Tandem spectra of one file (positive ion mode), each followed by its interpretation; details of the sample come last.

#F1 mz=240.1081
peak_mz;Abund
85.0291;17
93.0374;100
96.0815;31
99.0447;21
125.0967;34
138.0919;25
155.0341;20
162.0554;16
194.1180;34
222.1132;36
Not annotated. tR 386 s.

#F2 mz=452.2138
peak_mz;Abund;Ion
85.0290;53;C4H5O2+
86.0972;63;C5H12N+
107.0498;55;C7H7O+
126.1281;18;C8H16N+
144.1391;64;C8H18NO+
147.0772;47;
204.1597;90;C10H22NO3+
246.0955;56;
347.1916;21;
452.2131;100;C19H34NO11+ (precursor)
Tentative composition C19H34NO11+. This ion alone may not settle the call. (p = 0.75). tR 386 s.

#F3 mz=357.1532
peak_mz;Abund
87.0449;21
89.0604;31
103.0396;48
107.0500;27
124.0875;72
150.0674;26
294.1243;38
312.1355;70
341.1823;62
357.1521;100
By mass alone: 124.0875 C6H10N3+, 107.0500 C7H7O+, 103.0396 C4H7O3+, 89.0604 C4H9O2+, 87.0449 C4H7O2+. Often a marker: 89.0604 (polyethylene glycol unit); isomers are possible. tR 371 s.

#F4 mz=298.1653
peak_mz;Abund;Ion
120.0814;100;
121.0848;49;
130.9390;63;
137.0604;25;C8H9O2+
187.0018;39;
199.1121;28;C14H15O+ (loss of CH9NO4)
245.1181;36;C15H17O3+ (loss of 2 H2O + NH3)
263.1266;38;
280.1184;33;
281.1396;32;C15H21O5+ (loss of NH3)
Tentative composition C15H24NO5+. (p = 0.82). tR 398 s.

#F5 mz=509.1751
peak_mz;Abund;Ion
70.0659;1;C4H8N+
107.0497;2;C7H7O+
133.1016;1;C10H13+
213.0637;1;C10H10N2NaO2+
329.1127;2;C15H18N2NaO5+
347.1224;13;C15H20N2NaO6+
348.1273;2;
491.1659;4;C21H28N2NaO10+ (loss of H2O)
492.1661;1;
509.1758;100;C21H30N2NaO11+ (precursor)
Tentative composition C21H30N2NaO11+. (p = 0.51). tR 403 s.

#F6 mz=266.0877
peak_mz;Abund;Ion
69.0344;38;C4H5O+
73.0292;24;C3H5O2+
81.0341;29;C5H5O+
85.0289;21;C4H5O2+
97.0290;24;C5H5O2+
98.9847;21;
99.0449;22;C5H7O2+
109.0293;23;C6H5O2+
136.0765;26;C8H10NO+
230.1375;100;
Tentative composition C9H16NO8+. This ion alone may not settle the call. (p = 0.70). tR 401 s.

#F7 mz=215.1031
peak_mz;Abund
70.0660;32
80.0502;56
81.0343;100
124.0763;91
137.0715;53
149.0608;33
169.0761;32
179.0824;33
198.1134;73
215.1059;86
Precursor loses 2 H2O to 179.0824. By mass alone: 137.0715 C7H9N2O+, 124.0763 C7H10NO+, 81.0343 C5H5O+, 80.0502 C5H6N+. tR 364 s.

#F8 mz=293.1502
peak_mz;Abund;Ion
149.0235;3;
165.0663;3;
187.1236;5;C12H15N2+
188.1312;6;
215.1186;18;C13H15N2O+ (loss of C2H6O3)
216.1262;38;C13H16N2O+•
217.1298;7;
275.1398;100;C15H19N2O3+ (loss of H2O)
276.1434;26;
293.1503;91;C15H21N2O4+ (precursor)
Ion C15H21N2O4+, likely [M+H]+ of C15H20N2O4; structure open. (p = 0.83). tR 359 s.

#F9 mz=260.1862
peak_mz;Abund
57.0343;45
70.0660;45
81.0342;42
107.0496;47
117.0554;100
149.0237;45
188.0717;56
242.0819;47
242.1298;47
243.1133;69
By mass alone: 117.0554 C5H9O3+. tR 376 s.

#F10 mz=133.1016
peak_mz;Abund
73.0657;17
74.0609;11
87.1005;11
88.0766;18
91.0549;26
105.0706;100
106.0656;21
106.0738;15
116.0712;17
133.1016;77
Precursor loses C2H4 to 105.0706, C3H6 to 91.0549. By mass alone: 105.0706 C8H9+, 91.0549 C7H7+. Often a marker: 91.0549 (benzyl or tropylium); isomers are possible. tR 363 s.

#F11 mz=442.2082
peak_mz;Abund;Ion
70.0660;25;C4H8N+
84.0816;59;C5H10N+
107.0501;3;
127.0388;3;
137.0602;100;C8H9O2+
138.0635;3;
144.1025;8;C7H14NO2+
177.0545;4;
306.1552;21;
442.2103;55;C21H32NO9+ (precursor)
Tentative composition C21H32NO9+. (p = 0.51). tR 357 s.

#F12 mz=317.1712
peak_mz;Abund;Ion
84.0816;100;C5H10N+
97.1019;6;C7H13+
107.0495;6;C7H7O+
125.0967;8;C8H13O+
129.1029;31;C6H13N2O+
130.0869;21;C6H12NO2+
137.0603;6;C8H9O2+
147.1133;10;C6H15N2O2+
254.1391;6;C13H20NO4+ (loss of CH5NO2)
281.1871;6;
Ion C14H25N2O6+, likely [M+H]+ of C14H24N2O6; structure open. Class: Carboxylic acids and derivatives. (p = 0.84). tR 386 s.
Chance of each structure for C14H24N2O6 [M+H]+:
- NCCCCC(NC(=O)CCCCCC(=O)C(=O)O)C(=O)O (in silico): 0.07
- NC(=O)CCC(NC(=O)CCCCCCCC(=O)O)C(=O)O (in silico): 0.06
- other: 0.87

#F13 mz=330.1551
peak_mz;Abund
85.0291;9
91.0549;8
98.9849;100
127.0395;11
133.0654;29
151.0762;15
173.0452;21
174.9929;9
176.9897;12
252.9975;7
By mass alone: 173.0452 C7H9O5+, 151.0762 C9H11O2+, 127.0395 C6H7O3+, 91.0549 C7H7+, 85.0291 C4H5O2+. tR 420 s.

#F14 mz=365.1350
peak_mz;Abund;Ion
85.0291;29;C4H5O2+
107.0498;17;C7H7O+
123.1171;22;C9H15+
151.1122;19;C10H15O+
152.0572;22;C4H10NO5+
176.0711;100;C10H10NO2+
182.0449;16;C8H8NO4+
196.0607;23;C9H10NO4+
204.0660;61;C11H10NO3+
303.1338;30;
Tentative composition C17H21N2O7+. (p = 0.58). tR 401 s.

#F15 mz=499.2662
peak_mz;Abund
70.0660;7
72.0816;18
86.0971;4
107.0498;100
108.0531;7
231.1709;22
Formula candidates: C24H39N2O9+ (score 0.37, explains 66%). By mass alone: 107.0498 C7H7O+. tR 400 s.

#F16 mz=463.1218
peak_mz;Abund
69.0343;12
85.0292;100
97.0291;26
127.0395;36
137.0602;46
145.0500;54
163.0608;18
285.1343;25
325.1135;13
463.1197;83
By mass alone: 163.0608 C6H11O5+, 145.0500 C6H9O4+, 127.0395 C6H7O3+, 97.0291 C5H5O2+, 85.0292 C4H5O2+, 69.0343 C4H5O+. Often a marker: 163.0608 (hexose oxonium); isomers are possible. tR 403 s.

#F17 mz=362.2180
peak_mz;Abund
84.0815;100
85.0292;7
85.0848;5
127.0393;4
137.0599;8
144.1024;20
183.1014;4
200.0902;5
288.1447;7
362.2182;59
Formula candidates: C17H32NO7+ (score 0.60, explains 58%). Assuming C17H32NO7+: fragment formulas: 288.1447 C13H22NO6+, 137.0599 C8H9O2+, 85.0292 C4H5O2+. tR 394 s.

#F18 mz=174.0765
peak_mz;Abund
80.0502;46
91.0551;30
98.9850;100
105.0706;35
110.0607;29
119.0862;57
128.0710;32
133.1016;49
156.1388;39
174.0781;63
Tentative composition C7H12NO4+. tR 371 s.

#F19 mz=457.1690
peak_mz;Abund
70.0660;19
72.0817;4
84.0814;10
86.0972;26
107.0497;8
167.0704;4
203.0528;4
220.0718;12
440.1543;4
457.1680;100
By mass alone: 107.0497 C7H7O+, 86.0972 C5H12N+, 84.0814 C5H10N+, 70.0660 C4H8N+. Often a marker: 86.0972 (leucine or isoleucine immonium), 84.0814 (lysine or pipecolate immonium), 70.0660 (proline immonium); isomers are possible. tR 357 s.

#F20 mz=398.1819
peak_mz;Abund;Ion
70.0660;13;C4H8N+
85.0290;10;C4H5O2+
103.0550;15;C8H7+
128.0711;8;C6H10NO2+
131.0498;48;C9H7O+
163.0758;36;C10H11O2+
167.0710;100;C9H11O3+
168.0752;14;
237.1127;8;C13H17O4+
345.1338;10;
Ion C19H28NO8+, likely [M+H]+ of C19H27NO8; structure open. (p = 0.81). tR 356 s.

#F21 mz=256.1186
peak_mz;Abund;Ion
67.0552;47;C5H7+
81.0706;42;C6H9+
91.0549;37;C7H7+
95.0864;100;C7H11+
107.0498;58;C7H7O+
119.0862;42;C9H11+
150.0780;75;
221.1542;69;
239.1655;82;
256.1186;49;C12H18NO5+ (precursor)
Tentative composition C12H18NO5+. (p = 0.83). tR 372 s.

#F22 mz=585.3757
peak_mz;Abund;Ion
84.0815;69;C5H10N+
123.1176;42;C9H15+
137.0600;23;C8H9O2+
167.0711;22;C9H11O3+
184.1703;54;C11H22NO+
217.0870;21;C13H13O3+
284.1867;34;C15H26NO4+
285.1836;18;
371.1492;33;
585.3789;100;C30H53N2O9+ (precursor)
Ion C30H53N2O9+, likely [M+H]+ of C30H52N2O9; structure open. This scan alone may not settle the call. (p = 0.72). tR 358 s.
Chance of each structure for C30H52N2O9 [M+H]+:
- CC1(C)CC(O)CC(C)(C)N1CCOC(=O)CCC(=O)OC1CC(C)(C)N(CCOC(=O)CCC(=O)O)C(C)(C)C1 (in silico): 0.12
- other: 0.88

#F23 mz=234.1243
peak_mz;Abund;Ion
105.0706;29;C8H9+
107.0499;10;C7H7O+
121.0654;6;C8H9O+
150.0555;7;C8H8NO2+ (loss of C4H8N2)
156.1389;11;
174.1494;6;
216.0643;23;
217.0979;10;C12H13N2O2+ (loss of NH3)
217.1235;10;
234.1258;100;C12H16N3O2+ (precursor)
Tentative composition C12H16N3O2+. (p = 0.63). tR 378 s.

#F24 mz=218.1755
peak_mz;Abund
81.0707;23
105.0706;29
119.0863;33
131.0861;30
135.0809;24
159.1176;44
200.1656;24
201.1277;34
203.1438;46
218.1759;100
Tentative composition C11H24NO3+. tR 382 s.

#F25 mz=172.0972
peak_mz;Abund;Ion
69.0708;100;C5H9+
86.0972;56;C5H12N+ (loss of C3H2O3)
95.0863;18;C7H11+ (loss of CH3NO3)
104.0349;93;C3H6NO3+ (loss of C5H8)
112.0763;27;C6H10NO+ (loss of C2H4O2)
113.0605;12;C6H9O2+ (loss of C2H5NO)
116.0348;17;C4H6NO3+ (loss of C4H8)
126.0556;19;C6H8NO2+ (loss of C2H6O)
154.0865;18;C8H12NO2+ (loss of H2O)
172.0975;64;C8H14NO3+ (precursor)
Ion C8H14NO3+, likely [M+H]+ of C8H13NO3; structure open. (p = 0.73). tR 389 s.

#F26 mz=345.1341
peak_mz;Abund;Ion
89.0605;79;C4H9O2+
90.0637;26;
107.0499;100;C7H7O+
131.0497;14;C9H7O+
133.0865;28;C6H13O3+
134.0898;16;
191.0705;21;C11H11O3+
313.1082;22;C18H17O5+ (loss of CH4O)
328.2064;100;
329.2083;11;
Tentative composition C19H21O6+. (p = 0.62). tR 357 s.

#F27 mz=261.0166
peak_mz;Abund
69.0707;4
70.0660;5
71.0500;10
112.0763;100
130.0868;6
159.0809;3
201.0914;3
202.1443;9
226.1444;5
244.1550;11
By mass alone: 71.0500 C4H7O+, 70.0660 C4H8N+. tR 418 s.

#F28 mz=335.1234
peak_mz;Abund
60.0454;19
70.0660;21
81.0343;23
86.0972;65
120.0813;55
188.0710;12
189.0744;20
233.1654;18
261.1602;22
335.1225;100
By mass alone: 120.0813 C8H10N+, 86.0972 C5H12N+, 81.0343 C5H5O+. Often a marker: 120.0813 (phenylalanine immonium), 86.0972 (leucine or isoleucine immonium); isomers are possible. tR 399 s.

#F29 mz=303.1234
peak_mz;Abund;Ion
107.0499;100;C7H7O+
121.0655;41;C8H9O+
122.0690;13;
137.0602;14;C8H9O2+
144.1023;13;
195.0924;18;
211.0762;12;C14H11O2+ (loss of C3H8O3)
226.8933;11;
271.0974;12;C16H15O4+ (loss of CH4O)
285.1240;13;
Ion C17H19O5+, likely [M+H]+ of C17H18O5; structure open. (p = 0.73). tR 357 s.

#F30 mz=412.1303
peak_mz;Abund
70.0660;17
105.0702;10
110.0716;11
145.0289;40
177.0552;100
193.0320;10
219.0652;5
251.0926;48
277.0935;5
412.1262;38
Formula candidates: C19H21F3N3O2S+ (score 0.22, explains 97%). By mass alone: 110.0716 C5H8N3+, 105.0702 C8H9+, 70.0660 C4H8N+. Often a marker: 70.0660 (proline immonium); isomers are possible. tR 392 s.

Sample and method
Species: Cyrtopodium glutiniferum
Acquired on: Q Exactive Plus
Preparation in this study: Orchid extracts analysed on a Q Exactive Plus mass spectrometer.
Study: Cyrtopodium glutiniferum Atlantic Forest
